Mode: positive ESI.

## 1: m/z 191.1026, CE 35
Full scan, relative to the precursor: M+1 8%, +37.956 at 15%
+++ [> 25 %]	128.0714 [C6H10NO2+ (loss of CH5NO2)]	82.0655 [C5H8N+ (loss of C2H7NO4)]
++ [5–25 %]	191.1040 [C7H15N2O4+ (precursor)]	55.0545 [C4H7+ (loss of C3H8N2O4)]	78.0682
Assignment: [M+H]+ of C7H14N2O4; best candidate, uncertain: 2,6-diaminopimelic acid, NC(CCCC(N)C(=O)O)C(=O)O. Likely class: Carboxylic acids and derivatives. Estimated probability 0.58. tR 7.0 min.
Structure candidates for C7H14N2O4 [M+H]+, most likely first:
  2,6-diaminopimelic acid, NC(CCCC(N)C(=O)O)C(=O)O, p=0.58
  not listed, p=0.42

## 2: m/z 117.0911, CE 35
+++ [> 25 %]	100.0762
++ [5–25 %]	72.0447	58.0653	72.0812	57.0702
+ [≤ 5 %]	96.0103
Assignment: C6H13O2+; most likely C6H12O2 as [M+H]+. No structure assigned. Much of the strong signal is not assigned to this ion. The spectrum may be mixed. tR 7.0 min.

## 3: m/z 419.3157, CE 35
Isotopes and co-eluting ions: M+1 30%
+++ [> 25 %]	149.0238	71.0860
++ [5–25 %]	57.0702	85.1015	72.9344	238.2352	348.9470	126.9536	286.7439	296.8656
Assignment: Formula candidates: C26H43O4+ (score 0.75, explains 58%). Under C26H43O4+: assigned ions: 149.0238 C8H5O3+, 85.1015 C6H13+, 71.0860 C5H11+, 57.0702 C4H9+. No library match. tR 7.0 min.

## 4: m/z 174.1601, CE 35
+++ [> 25 %]	100.0762 [C5H10NO+ (loss of C3H10N2)]
++ [5–25 %]	174.1609 [C8H20N3O+ (precursor)]	72.0446 [C3H6NO+ (loss of C5H14N2)]	58.0655 [C3H8N+ (loss of C5H12N2O)]	157.1341 [C8H17N2O+ (loss of NH3)]	156.1500 [C8H18N3+ (loss of H2O)]
+ [≤ 5 %]	77.8783	117.0569
Assignment: Tentatively N-[3-(3-aminopropylamino)propyl]acetamide, CC(=O)NCCCNCCCN or a related isomer (C8H19N3O, [M+H]+). Likely class: Carboxylic acids and derivatives. Estimated probability 0.52. The spectrum may be mixed. tR 7.0 min.
Structure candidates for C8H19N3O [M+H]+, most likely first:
  N-[3-(3-aminopropylamino)propyl]acetamide, CC(=O)NCCCNCCCN, p=0.38
  not listed, p=0.62

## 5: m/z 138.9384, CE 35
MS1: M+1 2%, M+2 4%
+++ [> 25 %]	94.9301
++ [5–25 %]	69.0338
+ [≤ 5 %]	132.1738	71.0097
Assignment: Reads as inorganic or metal-containing ion. Estimated probability 0.65. tR 7.0 min.

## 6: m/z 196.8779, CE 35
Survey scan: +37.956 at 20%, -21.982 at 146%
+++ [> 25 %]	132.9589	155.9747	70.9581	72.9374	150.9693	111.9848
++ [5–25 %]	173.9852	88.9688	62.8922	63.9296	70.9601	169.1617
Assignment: Reads as inorganic or metal-containing ion. Estimated probability 0.80. tR 7.0 min.

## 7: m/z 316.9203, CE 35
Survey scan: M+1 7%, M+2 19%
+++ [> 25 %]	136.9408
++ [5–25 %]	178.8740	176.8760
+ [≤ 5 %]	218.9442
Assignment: Reads as inorganic or metal-containing ion. Estimated probability 0.80. tR 7.1 min.

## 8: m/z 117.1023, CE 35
+++ [> 25 %]	100.0762 [C5H10NO+ (loss of NH3)]	72.0446 [C3H6NO+ (loss of C2H7N)]	72.0813 [C4H10N+ (loss of CH3NO)]
++ [5–25 %]	66.9721	51.0191
Assignment: C5H13N2O+; most likely C5H12N2O as [M+H]+. No structure assigned. Likely class: Carboxylic acids and derivatives. Estimated probability 0.74. The spectrum may be mixed. tR 7.1 min.

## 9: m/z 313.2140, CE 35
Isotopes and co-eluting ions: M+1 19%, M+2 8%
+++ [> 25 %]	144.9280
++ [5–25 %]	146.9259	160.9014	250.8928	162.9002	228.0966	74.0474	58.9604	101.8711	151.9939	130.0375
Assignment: Ion formula C16H34KO3+; adduct and structure open. This ion alone may not settle the call. Much of the strong signal is not assigned to this ion. tR 7.2 min.

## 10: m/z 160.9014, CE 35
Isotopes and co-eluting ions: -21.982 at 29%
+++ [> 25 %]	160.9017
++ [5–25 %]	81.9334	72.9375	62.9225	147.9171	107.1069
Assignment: Reads as inorganic or metal-containing ion. Estimated probability 0.65. tR 7.1 min.

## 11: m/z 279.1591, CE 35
+++ [> 25 %]	149.0240 [C8H5O3+ (loss of C8H18O)]	59.0495 [C3H7O+]	103.0759 [C5H11O2+ (loss of C11H12O2)]	57.0703 [C4H9+]
++ [5–25 %]	219.0576	71.0860 [C5H11+]	85.1016 [C6H13+ (loss of C10H10O4)]	201.0471	104.0792	121.0863 [C5H13O3+ (loss of C11H10O)]	60.0528
+ [≤ 5 %]	72.0892	210.9359	276.7778	53.9189
Assignment: C16H23O4+; most likely C16H22O4 as [M+H]+. No structure assigned. Likely class: Benzene and substituted derivatives. Estimated probability 0.83. The spectrum may be mixed. tR 7.0 min.
Structure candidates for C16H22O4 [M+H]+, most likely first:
  Octyl hydrogen phthalate, CCCCCCCCOC(=O)c1ccccc1C(=O)O, p=0.16
  Diisobutyl phthalate, CC(C)COC(=O)c1ccccc1C(=O)OCC(C)C, p=0.08
  Dibutyl phthalate, CCCCOC(=O)c1ccccc1C(=O)OCCCC, p=0.07
  not listed, p=0.69

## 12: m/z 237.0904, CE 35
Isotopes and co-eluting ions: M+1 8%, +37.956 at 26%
+++ [> 25 %]	56.0498 [C3H6N+ (loss of C5H11NO4S)]	160.9017	136.0430 [C4H10NO2S+ (loss of C4H7NO2)]
++ [5–25 %]	237.0902 [C8H17N2O4S+ (precursor)]	94.9597	50.9173
Assignment: C8H17N2O4S+; most likely C8H16N2O4S as [M+H]+. No structure assigned. Likely class: Carboxylic acids and derivatives. This scan alone may not settle the call. Estimated probability 0.89. tR 7.0 min.
Structure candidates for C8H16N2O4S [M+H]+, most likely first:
  homolanthionine, NC(CCSCCC(N)C(=O)O)C(=O)O, p=0.42
  not listed, p=0.58

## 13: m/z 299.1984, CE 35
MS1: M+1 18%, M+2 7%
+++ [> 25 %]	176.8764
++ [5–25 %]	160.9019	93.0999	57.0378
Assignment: Ion formula C15H32KO3+; adduct and structure open. This ion alone may not settle the call. Much of the strong signal is not assigned to this ion. tR 7.1 min.

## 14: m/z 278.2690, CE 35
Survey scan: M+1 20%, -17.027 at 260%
+++ [> 25 %]	59.0495 [C3H7O+]	103.0759 [C5H11O2+ (loss of C10H25NO)]	57.0703 [C4H9+]	71.0860 [C5H11+]
++ [5–25 %]	85.1016 [C6H13+ (loss of C9H23NO3)]	178.8741	121.0863 [C5H13O3+ (loss of C10H23N)]	149.0240
+ [≤ 5 %]	176.8758	219.0577	199.9812
Assignment: Tentatively 1-[2-(2-methoxyethoxy)ethoxy]decane, CCCCCCCCCCOCCOCCOC or a related isomer (C15H32O3, [M+NH4]+). Likely class: Organooxygen compounds. Estimated probability 0.52. tR 7.0 min.
Structure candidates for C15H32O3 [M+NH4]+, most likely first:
  1-[2-(2-methoxyethoxy)ethoxy]decane, CCCCCCCCCCOCCOCCOC, p=0.52
  2-(1-decoxypropan-2-yloxy)ethanol, CCCCCCCCCCOCC(C)OCCO, p=0.04
  not listed, p=0.44

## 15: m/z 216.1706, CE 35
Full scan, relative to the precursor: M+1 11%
+++ [> 25 %]	100.0762 [C5H10NO+ (loss of C5H12N2O)]
++ [5–25 %]	216.1716 [C10H22N3O2+ (precursor)]	160.9020	72.0447 [C3H6NO+ (loss of C7H16N2O)]
+ [≤ 5 %]	176.8761	127.9334
Assignment: Ion formula probably C10H22N3O2+. Likely class: Carboxylic acids and derivatives. Estimated probability 0.89. tR 7.0 min.

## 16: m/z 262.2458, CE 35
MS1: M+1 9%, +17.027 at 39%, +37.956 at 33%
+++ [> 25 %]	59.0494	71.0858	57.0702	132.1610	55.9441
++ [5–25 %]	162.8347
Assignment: Tentatively 1-[2-(2-methoxyethoxy)ethoxy]decane, CCCCCCCCCCOCCOCCOC or a related isomer (C15H32O3, [M+H]+). The selected precursor is its M+1 isotope peak. Estimated probability 0.54. tR 7.0 min.

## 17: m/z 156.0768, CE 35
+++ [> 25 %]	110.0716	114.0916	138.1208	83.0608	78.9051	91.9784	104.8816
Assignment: [M+H]+ of C6H9N3O2; best candidate, uncertain: histidine, NC(Cc1c[nH]cn1)C(=O)O. Much of the strong signal is not assigned to this ion. The spectrum may be mixed. tR 7.1 min.

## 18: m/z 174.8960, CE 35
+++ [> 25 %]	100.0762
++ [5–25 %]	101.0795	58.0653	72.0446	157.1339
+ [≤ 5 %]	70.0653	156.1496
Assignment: No formula scored well. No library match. The spectrum may be mixed. tR 7.0 min.

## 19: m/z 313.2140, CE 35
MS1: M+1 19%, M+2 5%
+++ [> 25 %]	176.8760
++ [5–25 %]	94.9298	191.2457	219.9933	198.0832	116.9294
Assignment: Ion formula C16H34KO3+; adduct and structure open. This ion alone may not settle the call. Much of the strong signal is not assigned to this ion. tR 7.0 min.

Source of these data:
Source: Vibrio cholerae
MS platform: Thermo Fusion Orbitrap
Sample: strain: N16961 background; method: hilic pos; material: bacterial cells; sample source: Bacterial origin; factor: mutanat
Data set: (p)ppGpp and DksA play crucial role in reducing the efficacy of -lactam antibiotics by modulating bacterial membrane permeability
